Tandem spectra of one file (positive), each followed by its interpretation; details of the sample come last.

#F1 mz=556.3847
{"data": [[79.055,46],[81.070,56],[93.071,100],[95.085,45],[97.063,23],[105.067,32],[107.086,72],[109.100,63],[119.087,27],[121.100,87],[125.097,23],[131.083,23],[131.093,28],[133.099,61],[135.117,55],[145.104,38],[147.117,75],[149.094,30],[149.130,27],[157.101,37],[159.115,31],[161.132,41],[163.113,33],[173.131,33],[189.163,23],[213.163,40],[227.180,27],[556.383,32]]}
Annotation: Ion formula C30H54NO8+; adduct and structure open. A better scan would help confirm this. Retention 6.7 min.

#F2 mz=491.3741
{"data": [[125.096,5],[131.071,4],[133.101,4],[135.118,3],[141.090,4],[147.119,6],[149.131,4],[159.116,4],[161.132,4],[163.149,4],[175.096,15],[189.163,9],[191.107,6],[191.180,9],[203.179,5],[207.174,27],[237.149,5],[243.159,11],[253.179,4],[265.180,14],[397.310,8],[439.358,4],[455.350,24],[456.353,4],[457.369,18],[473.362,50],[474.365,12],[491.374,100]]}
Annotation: Best ion formula, uncertain: C30H51O5+. Confidence 0.82. Retention 6.8 min.
Peaks: 125.096 = C8H13O+; 141.090 = C8H13O2+; 175.096 = C8H15O4+; 189.163 = C14H21+; 191.107 = C12H15O2+; 191.180 = C14H23+; 207.174 = C14H23O+; 237.149 = C14H21O3+; 243.159 = C13H23O4+; 253.179 = C15H25O3+; 265.180 = C16H25O3+; 397.310 = C27H41O2+ loss of C3H10O3; 455.350 = C30H47O3+ loss of 2 H2O; 473.362 = C30H49O4+ loss of H2O; 491.374 = C30H51O5+ precursor

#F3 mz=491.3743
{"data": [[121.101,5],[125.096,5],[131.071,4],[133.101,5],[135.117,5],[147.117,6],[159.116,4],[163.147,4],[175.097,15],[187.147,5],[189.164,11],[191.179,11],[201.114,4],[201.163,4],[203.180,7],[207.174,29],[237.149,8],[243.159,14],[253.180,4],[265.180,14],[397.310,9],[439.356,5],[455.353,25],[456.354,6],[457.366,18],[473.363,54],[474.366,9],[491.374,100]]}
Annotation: Best ion formula, uncertain: C30H51O5+. Confidence 0.82. Retention 6.8 min.
Peaks: 125.096 = C8H13O+; 131.071 = C6H11O3+; 175.097 = C8H15O4+; 187.147 = C14H19+; 189.164 = C14H21+; 191.179 = C14H23+; 201.163 = C15H21+; 207.174 = C14H23O+; 237.149 = C14H21O3+; 243.159 = C13H23O4+; 253.180 = C15H25O3+; 265.180 = C16H25O3+; 397.310 = C27H41O2+ loss of C3H10O3; 455.353 = C30H47O3+ loss of 2 H2O; 473.363 = C30H49O4+ loss of H2O; 491.374 = C30H51O5+ precursor

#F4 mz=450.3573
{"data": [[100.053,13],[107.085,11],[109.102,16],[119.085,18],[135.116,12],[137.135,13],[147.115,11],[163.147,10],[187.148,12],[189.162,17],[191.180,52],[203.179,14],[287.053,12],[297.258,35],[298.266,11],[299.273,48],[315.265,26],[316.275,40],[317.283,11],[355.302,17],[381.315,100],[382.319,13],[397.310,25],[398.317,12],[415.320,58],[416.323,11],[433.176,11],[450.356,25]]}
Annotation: Ion C27H48NO4+, likely [M+NH4]+ of C27H44O4; structure open. Confidence 0.90. Retention 6.8 min.
Peaks: 107.085 = C8H11+; 109.102 = C8H13+; 119.085 = C9H11+; 187.148 = C14H19+; 191.180 = C14H23+; 298.266 = C22H34+•; 299.273 = C22H35+ loss of C5H13NO4; 316.275 = C22H36O+•; 317.283 = C22H37O+ loss of C5H11NO3; 397.310 = C27H41O2+ loss of 2 H2O + NH3; 398.317 = C27H42O2+•; 415.320 = C27H43O3+ loss of H2O + NH3; 450.356 = C27H48NO4+ precursor

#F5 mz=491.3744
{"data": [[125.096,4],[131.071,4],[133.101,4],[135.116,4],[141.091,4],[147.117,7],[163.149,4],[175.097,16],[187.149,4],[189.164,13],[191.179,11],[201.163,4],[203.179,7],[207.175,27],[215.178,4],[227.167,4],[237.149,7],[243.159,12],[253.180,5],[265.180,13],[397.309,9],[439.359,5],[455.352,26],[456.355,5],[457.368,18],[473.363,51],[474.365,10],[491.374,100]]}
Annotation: Best ion formula, uncertain: C30H51O5+. Confidence 0.82. Retention 6.8 min.
Peaks: 125.096 = C8H13O+; 131.071 = C6H11O3+; 141.091 = C8H13O2+; 175.097 = C8H15O4+; 187.149 = C14H19+; 189.164 = C14H21+; 191.179 = C14H23+; 201.163 = C15H21+; 207.175 = C14H23O+; 237.149 = C14H21O3+; 243.159 = C13H23O4+; 253.180 = C15H25O3+; 265.180 = C16H25O3+; 397.309 = C27H41O2+ loss of C3H10O3; 455.352 = C30H47O3+ loss of 2 H2O; 473.363 = C30H49O4+ loss of H2O; 491.374 = C30H51O5+ precursor

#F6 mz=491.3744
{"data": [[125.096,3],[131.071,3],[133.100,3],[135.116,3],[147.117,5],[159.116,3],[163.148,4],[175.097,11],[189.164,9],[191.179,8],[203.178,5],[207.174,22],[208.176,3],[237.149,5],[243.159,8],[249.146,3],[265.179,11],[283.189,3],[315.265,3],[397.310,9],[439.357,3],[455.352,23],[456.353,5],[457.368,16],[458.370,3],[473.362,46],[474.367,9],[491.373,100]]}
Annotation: Best ion formula, uncertain: C30H51O5+. Confidence 0.82. Retention 6.8 min.
Peaks: 125.096 = C8H13O+; 131.071 = C6H11O3+; 175.097 = C8H15O4+; 189.164 = C14H21+; 191.179 = C14H23+; 207.174 = C14H23O+; 237.149 = C14H21O3+; 243.159 = C13H23O4+; 265.179 = C16H25O3+; 283.189 = C16H27O4+; 397.310 = C27H41O2+ loss of C3H10O3; 455.352 = C30H47O3+ loss of 2 H2O; 473.362 = C30H49O4+ loss of H2O; 491.373 = C30H51O5+ precursor

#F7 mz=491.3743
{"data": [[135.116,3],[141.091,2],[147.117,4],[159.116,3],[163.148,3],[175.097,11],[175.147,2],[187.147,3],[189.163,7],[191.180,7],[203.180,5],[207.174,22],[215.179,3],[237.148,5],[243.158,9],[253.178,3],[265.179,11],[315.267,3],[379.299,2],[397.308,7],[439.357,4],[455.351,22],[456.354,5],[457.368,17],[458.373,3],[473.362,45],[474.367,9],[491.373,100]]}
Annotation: Best ion formula, uncertain: C30H51O5+. Confidence 0.82. Retention 6.8 min.
Peaks: 141.091 = C8H13O2+; 175.097 = C8H15O4+; 187.147 = C14H19+; 189.163 = C14H21+; 191.180 = C14H23+; 207.174 = C14H23O+; 215.179 = C16H23+; 237.148 = C14H21O3+; 265.179 = C16H25O3+; 315.267 = C22H35O+ loss of C8H16O4; 379.299 = C27H39O+ loss of C3H12O4; 397.308 = C27H41O2+ loss of C3H10O3; 455.351 = C30H47O3+ loss of 2 H2O; 473.362 = C30H49O4+ loss of H2O; 491.373 = C30H51O5+ precursor

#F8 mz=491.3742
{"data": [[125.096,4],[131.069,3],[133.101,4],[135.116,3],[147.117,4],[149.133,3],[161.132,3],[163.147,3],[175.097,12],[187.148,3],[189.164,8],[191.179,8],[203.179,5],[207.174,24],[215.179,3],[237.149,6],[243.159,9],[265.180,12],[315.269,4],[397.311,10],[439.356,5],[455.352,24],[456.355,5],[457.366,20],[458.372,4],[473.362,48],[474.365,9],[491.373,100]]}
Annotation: Best ion formula, uncertain: C30H51O5+. Confidence 0.82. Retention 6.8 min.
Peaks: 125.096 = C8H13O+; 131.069 = C6H11O3+; 175.097 = C8H15O4+; 187.148 = C14H19+; 189.164 = C14H21+; 191.179 = C14H23+; 207.174 = C14H23O+; 215.179 = C16H23+; 237.149 = C14H21O3+; 243.159 = C13H23O4+; 265.180 = C16H25O3+; 315.269 = C22H35O+ loss of C8H16O4; 397.311 = C27H41O2+ loss of C3H10O3; 455.352 = C30H47O3+ loss of 2 H2O; 473.362 = C30H49O4+ loss of H2O; 491.373 = C30H51O5+ precursor

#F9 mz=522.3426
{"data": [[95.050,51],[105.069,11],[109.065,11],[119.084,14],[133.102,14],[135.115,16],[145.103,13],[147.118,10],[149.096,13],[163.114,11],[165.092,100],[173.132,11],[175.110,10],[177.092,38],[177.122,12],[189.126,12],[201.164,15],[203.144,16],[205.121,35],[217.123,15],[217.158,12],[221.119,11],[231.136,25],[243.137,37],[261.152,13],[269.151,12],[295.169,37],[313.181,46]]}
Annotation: Best ion formula, uncertain: C29H48NO7+. Retention 6.9 min.

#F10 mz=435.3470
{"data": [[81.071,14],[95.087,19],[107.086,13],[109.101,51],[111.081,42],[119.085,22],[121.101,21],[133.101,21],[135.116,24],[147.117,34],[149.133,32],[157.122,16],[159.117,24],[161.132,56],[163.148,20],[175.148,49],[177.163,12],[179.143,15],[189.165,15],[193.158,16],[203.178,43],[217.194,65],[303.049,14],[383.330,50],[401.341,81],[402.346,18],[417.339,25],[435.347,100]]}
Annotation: Ion formula C27H47O4+; adduct and structure open. Confidence 1.00. Retention 6.9 min.
Peaks: 81.071 = C6H9+; 107.086 = C8H11+; 109.101 = C8H13+; 111.081 = C7H11O+; 119.085 = C9H11+; 157.122 = C9H17O2+; 177.163 = C13H21+; 179.143 = C12H19O+; 189.165 = C14H21+; 193.158 = C13H21O+; 217.194 = C16H25+; 435.347 = C27H47O4+ precursor

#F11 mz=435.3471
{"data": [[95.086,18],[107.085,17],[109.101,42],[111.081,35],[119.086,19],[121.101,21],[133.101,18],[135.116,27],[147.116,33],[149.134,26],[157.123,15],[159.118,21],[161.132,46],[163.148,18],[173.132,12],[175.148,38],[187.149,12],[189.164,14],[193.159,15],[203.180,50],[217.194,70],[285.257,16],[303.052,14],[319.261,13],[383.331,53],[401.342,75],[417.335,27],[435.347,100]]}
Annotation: Ion formula C27H47O4+; adduct and structure open. Confidence 1.00. Retention 6.9 min.
Peaks: 95.086 = C7H11+; 107.085 = C8H11+; 109.101 = C8H13+; 111.081 = C7H11O+; 119.086 = C9H11+; 173.132 = C13H17+; 187.149 = C14H19+; 189.164 = C14H21+; 193.159 = C13H21O+; 217.194 = C16H25+; 285.257 = C21H33+ loss of C6H14O4; 417.335 = C27H45O3+ loss of H2O; 435.347 = C27H47O4+ precursor

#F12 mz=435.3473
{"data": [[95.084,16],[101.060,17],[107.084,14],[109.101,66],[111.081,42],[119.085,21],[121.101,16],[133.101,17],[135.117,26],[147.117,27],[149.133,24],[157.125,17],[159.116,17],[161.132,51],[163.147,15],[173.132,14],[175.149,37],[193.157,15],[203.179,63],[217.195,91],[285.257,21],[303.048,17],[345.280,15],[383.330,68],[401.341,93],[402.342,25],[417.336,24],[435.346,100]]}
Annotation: Ion formula C27H47O4+; adduct and structure open. Confidence 1.00. Retention 6.9 min.
Peaks: 101.060 = C5H9O2+; 109.101 = C8H13+; 111.081 = C7H11O+; 119.085 = C9H11+; 173.132 = C13H17+; 217.195 = C16H25+; 285.257 = C21H33+ loss of C6H14O4; 417.336 = C27H45O3+ loss of H2O; 435.346 = C27H47O4+ precursor

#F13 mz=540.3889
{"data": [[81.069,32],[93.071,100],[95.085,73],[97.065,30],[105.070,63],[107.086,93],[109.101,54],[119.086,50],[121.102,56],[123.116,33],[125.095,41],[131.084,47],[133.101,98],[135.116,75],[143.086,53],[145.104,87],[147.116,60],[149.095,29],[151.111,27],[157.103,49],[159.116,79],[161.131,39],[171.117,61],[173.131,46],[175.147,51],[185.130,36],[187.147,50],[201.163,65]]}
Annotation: Ion formula C30H54NO7+; adduct and structure open. A better scan would help confirm this. Confidence 0.93. Retention 6.9 min.
Peaks: 81.069 = C6H9+; 95.085 = C7H11+; 97.065 = C6H9O+; 105.070 = C8H9+; 107.086 = C8H11+; 109.101 = C8H13+; 119.086 = C9H11+; 125.095 = C8H13O+; 143.086 = C11H11+; 149.095 = C10H13O+; 151.111 = C10H15O+; 171.117 = C13H15+; 187.147 = C14H19+; 201.163 = C15H21+

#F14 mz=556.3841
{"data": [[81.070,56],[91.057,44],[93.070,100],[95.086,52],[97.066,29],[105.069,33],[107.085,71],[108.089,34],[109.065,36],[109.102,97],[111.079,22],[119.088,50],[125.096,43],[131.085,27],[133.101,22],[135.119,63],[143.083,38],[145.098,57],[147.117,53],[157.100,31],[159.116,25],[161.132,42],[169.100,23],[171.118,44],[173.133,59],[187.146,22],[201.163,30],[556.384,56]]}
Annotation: Ion C30H54NO8+, likely [M+NH4]+ of C30H50O8; structure open. A better scan would help confirm this. Confidence 0.90. Retention 6.9 min.
Peaks: 81.070 = C6H9+; 93.070 = C7H9+; 95.086 = C7H11+; 107.085 = C8H11+; 109.065 = C7H9O+; 109.102 = C8H13+; 111.079 = C7H11O+; 125.096 = C8H13O+; 131.085 = C10H11+; 173.133 = C13H17+; 201.163 = C15H21+; 556.384 = C30H54NO8+ precursor

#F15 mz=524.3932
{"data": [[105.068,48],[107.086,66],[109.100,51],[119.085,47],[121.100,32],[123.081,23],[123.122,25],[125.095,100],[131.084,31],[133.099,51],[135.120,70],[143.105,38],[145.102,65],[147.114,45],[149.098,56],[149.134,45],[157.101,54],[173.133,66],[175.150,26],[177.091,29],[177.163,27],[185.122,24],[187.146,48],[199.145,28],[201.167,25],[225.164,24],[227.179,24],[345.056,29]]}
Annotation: Best ion formula, uncertain: C30H54NO6+. A better scan would help confirm this. Retention 6.9 min.

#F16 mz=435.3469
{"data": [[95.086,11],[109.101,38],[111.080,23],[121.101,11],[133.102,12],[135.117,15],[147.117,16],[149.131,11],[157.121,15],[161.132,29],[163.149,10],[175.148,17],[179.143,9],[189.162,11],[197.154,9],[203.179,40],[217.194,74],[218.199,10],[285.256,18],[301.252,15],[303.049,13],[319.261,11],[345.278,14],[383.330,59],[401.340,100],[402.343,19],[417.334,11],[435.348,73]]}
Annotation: Ion formula C27H47O4+; adduct and structure open. Confidence 1.00. Retention 7.0 min.
Peaks: 95.086 = C7H11+; 109.101 = C8H13+; 111.080 = C7H11O+; 179.143 = C12H19O+; 197.154 = C12H21O2+; 217.194 = C16H25+; 301.252 = C21H33O+ loss of C6H14O3; 345.278 = C23H37O2+ loss of C4H10O2; 435.348 = C27H47O4+ precursor

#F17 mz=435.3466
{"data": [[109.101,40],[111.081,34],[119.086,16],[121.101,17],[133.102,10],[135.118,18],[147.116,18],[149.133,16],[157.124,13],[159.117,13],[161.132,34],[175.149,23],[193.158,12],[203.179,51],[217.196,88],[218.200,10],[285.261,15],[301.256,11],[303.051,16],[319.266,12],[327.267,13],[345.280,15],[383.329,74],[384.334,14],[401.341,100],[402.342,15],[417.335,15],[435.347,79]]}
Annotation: Ion formula C27H47O4+; adduct and structure open. Confidence 1.00. Retention 7.0 min.
Peaks: 109.101 = C8H13+; 111.081 = C7H11O+; 119.086 = C9H11+; 193.158 = C13H21O+; 217.196 = C16H25+; 345.280 = C23H37O2+ loss of C4H10O2; 417.335 = C27H45O3+ loss of H2O; 435.347 = C27H47O4+ precursor

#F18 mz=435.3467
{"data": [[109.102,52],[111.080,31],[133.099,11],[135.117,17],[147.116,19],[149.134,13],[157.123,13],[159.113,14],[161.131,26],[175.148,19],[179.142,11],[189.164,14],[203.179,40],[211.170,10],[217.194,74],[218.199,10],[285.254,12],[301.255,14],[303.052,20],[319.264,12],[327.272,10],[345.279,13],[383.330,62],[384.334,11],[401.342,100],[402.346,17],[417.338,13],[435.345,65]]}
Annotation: Ion formula C27H47O4+; adduct and structure open. Retention 7.0 min.

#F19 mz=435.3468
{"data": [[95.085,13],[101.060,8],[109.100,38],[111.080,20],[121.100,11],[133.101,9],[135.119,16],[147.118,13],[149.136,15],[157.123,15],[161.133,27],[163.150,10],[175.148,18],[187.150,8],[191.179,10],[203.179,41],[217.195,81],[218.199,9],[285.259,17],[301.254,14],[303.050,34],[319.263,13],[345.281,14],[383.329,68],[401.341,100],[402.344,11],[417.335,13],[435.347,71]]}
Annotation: Ion formula C27H47O4+; adduct and structure open. Retention 7.0 min.

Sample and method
Source given for the study: eudicotyledons
MS platform: Maxis II q-TOF
Preparation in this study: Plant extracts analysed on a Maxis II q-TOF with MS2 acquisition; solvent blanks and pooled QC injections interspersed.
Data set: Various plant parts
